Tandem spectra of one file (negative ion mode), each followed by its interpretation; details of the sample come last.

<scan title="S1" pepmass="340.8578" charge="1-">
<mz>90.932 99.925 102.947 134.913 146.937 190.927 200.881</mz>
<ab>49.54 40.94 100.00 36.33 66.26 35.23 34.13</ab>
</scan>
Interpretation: Reads as inorganic or metal-containing ion. Confidence 0.80. RT = 97 s Collision energy 40.

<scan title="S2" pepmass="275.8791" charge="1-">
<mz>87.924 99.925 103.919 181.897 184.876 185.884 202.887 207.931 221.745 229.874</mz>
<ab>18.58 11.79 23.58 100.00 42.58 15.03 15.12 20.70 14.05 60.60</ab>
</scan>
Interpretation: Reads as inorganic or metal-containing ion. Confidence 0.80. RT = 98 s Collision energy 40.

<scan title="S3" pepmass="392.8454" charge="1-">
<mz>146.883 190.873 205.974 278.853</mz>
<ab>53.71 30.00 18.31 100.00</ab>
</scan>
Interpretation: Reads as inorganic or metal-containing ion. A better scan would help confirm this. Confidence 0.78. RT = 98 s Collision energy 40.

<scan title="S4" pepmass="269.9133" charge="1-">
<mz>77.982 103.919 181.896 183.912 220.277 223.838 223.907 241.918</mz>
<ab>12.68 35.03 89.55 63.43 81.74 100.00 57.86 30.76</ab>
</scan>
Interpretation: Reads as inorganic or metal-containing ion. Confidence 0.80. RT = 98 s Collision energy 40.

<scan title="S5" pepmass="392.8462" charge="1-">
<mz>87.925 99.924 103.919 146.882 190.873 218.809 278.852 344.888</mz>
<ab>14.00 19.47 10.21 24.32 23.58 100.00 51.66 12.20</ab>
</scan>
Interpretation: Reads as inorganic or metal-containing ion. Confidence 0.80. RT = 97 s Collision energy 40.

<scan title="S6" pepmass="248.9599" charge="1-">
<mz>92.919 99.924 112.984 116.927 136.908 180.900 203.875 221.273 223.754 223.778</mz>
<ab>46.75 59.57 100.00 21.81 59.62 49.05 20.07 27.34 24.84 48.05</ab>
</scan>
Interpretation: Reads as inorganic or metal-containing ion. Confidence 0.65. The spectrum may be mixed. RT = 97 s Collision energy 40.

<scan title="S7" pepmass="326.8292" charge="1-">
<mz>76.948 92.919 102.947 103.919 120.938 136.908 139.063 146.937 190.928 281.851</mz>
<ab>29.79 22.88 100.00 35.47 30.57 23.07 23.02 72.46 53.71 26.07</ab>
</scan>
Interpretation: Reads as inorganic or metal-containing ion. Confidence 0.80. The spectrum may be mixed. RT = 97 s Collision energy 40.

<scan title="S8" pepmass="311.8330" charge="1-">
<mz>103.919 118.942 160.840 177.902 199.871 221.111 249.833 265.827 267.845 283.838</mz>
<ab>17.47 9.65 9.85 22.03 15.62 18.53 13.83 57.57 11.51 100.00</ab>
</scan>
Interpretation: Reads as inorganic or metal-containing ion. Confidence 0.80. RT = 98 s Collision energy 40.

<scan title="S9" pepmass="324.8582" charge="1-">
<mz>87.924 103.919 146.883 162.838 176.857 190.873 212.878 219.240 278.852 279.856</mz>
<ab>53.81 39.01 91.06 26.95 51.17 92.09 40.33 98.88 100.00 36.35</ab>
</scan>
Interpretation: Reads as inorganic or metal-containing ion. Confidence 0.80. RT = 97 s Collision energy 40.

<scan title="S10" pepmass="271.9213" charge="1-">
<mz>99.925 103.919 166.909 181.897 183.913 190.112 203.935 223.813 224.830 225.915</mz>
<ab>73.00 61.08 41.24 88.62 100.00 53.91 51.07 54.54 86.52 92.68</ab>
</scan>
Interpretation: Reads as inorganic or metal-containing ion. Confidence 0.65. RT = 97 s Collision energy 40.

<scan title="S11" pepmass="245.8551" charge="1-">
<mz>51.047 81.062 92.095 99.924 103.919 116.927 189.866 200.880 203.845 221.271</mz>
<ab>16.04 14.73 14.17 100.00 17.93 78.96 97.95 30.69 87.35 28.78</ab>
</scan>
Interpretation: Reads as inorganic or metal-containing ion. Confidence 0.80. RT = 97 s Collision energy 40.

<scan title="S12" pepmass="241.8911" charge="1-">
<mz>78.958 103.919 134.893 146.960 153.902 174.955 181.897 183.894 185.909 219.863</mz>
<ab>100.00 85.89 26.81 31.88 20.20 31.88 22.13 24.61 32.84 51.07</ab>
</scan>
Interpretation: Reads as inorganic or metal-containing ion. Confidence 0.80. The spectrum may be mixed. RT = 98 s Collision energy 40.

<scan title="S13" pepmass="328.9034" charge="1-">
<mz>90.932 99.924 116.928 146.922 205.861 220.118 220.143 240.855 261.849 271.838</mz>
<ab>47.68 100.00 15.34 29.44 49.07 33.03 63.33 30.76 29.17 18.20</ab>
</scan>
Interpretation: Reads as inorganic or metal-containing ion. Confidence 0.80. RT = 98 s Collision energy 40.

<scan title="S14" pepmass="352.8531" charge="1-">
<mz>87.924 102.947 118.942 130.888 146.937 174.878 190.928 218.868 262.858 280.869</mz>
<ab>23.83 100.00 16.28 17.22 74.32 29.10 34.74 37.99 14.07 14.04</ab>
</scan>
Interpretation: Reads as inorganic or metal-containing ion. Confidence 0.80. RT = 98 s Collision energy 40.

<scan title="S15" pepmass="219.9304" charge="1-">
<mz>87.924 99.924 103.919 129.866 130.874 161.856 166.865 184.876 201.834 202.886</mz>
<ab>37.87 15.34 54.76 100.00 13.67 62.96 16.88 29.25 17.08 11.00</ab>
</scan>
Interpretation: Reads as inorganic or metal-containing ion. Confidence 0.80. RT = 98 s Collision energy 40.

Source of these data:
Organism: Edwardsiella tarda
Acquired on: Agilent 6470A
Strain: ATCC 15947
Material: Bacterial cells
Medium: M9 minimal medium
Time: 5 h
Treatment: control (no arginine)
Sample: sample source: Wild-type
Project: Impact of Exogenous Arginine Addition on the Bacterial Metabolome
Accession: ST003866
